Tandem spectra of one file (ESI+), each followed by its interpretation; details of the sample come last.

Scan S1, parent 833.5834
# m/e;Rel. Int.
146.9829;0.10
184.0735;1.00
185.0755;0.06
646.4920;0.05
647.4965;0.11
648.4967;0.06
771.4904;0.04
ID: Probably PC 40:7, C48H82NO8P, as [M+H]+. The selected precursor is its M+1 isotope peak. RT = 8.8 min

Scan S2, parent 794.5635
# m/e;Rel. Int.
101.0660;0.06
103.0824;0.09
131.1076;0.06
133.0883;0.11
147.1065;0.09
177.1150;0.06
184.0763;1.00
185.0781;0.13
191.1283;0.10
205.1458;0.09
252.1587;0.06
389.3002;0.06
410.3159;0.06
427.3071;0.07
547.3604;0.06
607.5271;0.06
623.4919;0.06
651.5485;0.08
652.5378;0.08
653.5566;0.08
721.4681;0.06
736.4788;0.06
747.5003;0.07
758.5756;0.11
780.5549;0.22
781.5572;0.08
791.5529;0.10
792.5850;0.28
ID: Main product ions: 780.5549 C44H79NO8P+, 651.5485 C40H76O4P+, 252.1587 C14H22NO3+, 191.1283 C9H19O4+, 131.1076 C7H15O2+. Ion C45H81NO8P+, likely [M+H]+ of C45H80NO8P; structure open. RT = 8.9 min

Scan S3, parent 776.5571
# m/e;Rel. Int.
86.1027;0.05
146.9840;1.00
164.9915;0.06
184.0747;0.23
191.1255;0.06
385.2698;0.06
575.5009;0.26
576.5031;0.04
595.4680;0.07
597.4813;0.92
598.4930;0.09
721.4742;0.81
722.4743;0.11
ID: Best ion formula, uncertain: C45H79NO7P+. The call may need more than this one scan. RT = 9.0 min

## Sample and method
Species: Mus musculus
Acquired on: maXis 4G
Preparation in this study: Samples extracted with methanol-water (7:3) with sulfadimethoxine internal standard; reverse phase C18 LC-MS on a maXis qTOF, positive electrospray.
Run details: treatment: taurocholic acid gavage; extract: methanol-water (7:3); material: esophagus
Project: Bile acids gavage experiment
